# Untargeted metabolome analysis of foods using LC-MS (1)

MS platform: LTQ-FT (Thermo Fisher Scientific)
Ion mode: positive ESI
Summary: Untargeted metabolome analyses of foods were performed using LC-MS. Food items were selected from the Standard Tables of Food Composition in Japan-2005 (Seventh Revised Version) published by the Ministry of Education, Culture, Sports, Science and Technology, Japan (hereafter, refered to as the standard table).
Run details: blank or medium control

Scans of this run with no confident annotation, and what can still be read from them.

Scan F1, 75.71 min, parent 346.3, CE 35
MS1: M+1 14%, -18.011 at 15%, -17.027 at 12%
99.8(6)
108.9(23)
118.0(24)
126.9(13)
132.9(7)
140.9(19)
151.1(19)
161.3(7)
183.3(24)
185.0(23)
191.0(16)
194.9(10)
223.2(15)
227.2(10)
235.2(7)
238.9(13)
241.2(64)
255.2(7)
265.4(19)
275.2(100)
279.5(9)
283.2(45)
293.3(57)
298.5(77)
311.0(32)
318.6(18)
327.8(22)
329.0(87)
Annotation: Ion formula probably C18H36NO5+. This spectrum alone may not be enough to confirm it.

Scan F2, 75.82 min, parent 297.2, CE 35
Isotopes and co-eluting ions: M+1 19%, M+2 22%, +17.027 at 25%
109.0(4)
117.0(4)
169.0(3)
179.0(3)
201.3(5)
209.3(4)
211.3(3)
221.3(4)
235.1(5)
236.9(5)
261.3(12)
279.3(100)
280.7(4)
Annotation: Ion formula probably C18H33O3+. This spectrum alone may not be enough to confirm it.

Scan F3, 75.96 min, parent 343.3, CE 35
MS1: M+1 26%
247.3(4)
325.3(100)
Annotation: Ion formula probably C20H39O2S+. This spectrum alone may not be enough to confirm it.

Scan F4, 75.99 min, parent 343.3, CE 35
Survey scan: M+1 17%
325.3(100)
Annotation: Ion formula probably C20H39O2S+. This spectrum alone may not be enough to confirm it.

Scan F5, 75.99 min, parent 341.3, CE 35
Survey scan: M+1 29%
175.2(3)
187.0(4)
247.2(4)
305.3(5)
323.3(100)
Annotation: Ion formula probably C23H33O2+. This spectrum alone may not be enough to confirm it.

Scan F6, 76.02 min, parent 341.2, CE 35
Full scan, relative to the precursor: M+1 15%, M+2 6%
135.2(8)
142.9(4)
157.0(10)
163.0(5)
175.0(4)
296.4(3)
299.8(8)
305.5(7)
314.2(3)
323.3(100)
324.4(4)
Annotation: Ion formula probably C23H33O2+. This spectrum alone may not be enough to confirm it.

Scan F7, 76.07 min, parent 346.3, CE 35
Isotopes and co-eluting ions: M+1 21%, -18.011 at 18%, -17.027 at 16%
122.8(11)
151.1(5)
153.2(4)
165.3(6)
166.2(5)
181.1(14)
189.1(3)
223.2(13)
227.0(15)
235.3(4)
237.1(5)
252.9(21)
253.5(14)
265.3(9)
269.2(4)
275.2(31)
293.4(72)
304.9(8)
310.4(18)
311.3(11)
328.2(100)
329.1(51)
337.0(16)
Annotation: Ion formula probably C18H36NO5+. This spectrum alone may not be enough to confirm it.

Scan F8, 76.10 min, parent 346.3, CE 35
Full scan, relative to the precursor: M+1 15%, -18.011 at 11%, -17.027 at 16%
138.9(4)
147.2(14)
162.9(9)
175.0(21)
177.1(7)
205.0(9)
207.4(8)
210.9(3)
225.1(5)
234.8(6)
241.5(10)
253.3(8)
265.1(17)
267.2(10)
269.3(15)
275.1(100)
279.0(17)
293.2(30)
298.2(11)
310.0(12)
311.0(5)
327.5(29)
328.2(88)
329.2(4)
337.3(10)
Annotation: Ion formula probably C18H36NO5+. This spectrum alone may not be enough to confirm it.

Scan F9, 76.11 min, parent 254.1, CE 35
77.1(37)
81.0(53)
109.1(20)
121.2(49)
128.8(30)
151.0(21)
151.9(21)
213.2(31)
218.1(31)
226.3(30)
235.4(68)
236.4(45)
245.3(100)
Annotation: Ion formula probably C9H12N5O4+. This spectrum alone may not be enough to confirm it.

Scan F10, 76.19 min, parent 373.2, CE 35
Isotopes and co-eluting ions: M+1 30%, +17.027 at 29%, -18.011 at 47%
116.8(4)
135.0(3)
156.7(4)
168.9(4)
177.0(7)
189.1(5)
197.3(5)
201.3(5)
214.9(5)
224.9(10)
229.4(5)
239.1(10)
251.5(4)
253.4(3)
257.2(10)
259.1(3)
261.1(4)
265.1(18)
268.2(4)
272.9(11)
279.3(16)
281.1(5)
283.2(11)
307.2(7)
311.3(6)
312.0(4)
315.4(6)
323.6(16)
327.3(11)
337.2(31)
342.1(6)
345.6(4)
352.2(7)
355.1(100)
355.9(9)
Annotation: Ion formula probably C23H33O4+. This spectrum alone may not be enough to confirm it.

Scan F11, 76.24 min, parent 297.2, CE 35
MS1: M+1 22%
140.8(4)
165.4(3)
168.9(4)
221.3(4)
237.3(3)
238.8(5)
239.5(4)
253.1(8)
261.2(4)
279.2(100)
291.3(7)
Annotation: Ion formula probably C18H33O3+. A better scan would help confirm this.

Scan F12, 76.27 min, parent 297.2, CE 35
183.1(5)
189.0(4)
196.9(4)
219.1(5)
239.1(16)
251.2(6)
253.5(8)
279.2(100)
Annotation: Ion formula probably C18H33O3+. A better scan would help confirm this.

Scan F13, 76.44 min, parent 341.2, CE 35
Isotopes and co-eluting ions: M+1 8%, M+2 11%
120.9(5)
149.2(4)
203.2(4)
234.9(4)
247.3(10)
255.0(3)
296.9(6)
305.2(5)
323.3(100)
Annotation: Ion formula probably C23H33O2+. This spectrum alone may not be enough to confirm it.

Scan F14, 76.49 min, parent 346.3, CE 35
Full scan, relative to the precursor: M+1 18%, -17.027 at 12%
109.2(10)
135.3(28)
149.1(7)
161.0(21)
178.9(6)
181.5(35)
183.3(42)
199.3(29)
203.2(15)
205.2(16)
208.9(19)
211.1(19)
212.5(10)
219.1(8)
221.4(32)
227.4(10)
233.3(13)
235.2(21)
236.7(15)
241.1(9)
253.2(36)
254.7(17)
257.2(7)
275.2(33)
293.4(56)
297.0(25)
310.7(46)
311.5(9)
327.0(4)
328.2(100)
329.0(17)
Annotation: Ion formula probably C18H36NO5+. This spectrum alone may not be enough to confirm it.

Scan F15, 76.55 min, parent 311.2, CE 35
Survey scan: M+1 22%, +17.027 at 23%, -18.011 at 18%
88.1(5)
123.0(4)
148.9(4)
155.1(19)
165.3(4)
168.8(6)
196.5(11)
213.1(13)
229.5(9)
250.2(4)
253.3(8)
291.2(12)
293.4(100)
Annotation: Ion formula probably C18H31O4+. This spectrum alone may not be enough to confirm it.

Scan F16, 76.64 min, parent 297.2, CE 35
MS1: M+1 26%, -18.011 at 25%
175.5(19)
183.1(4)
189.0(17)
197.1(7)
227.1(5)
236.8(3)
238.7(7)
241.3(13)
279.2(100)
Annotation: Ion formula probably C18H33O3+. A better scan would help confirm this.
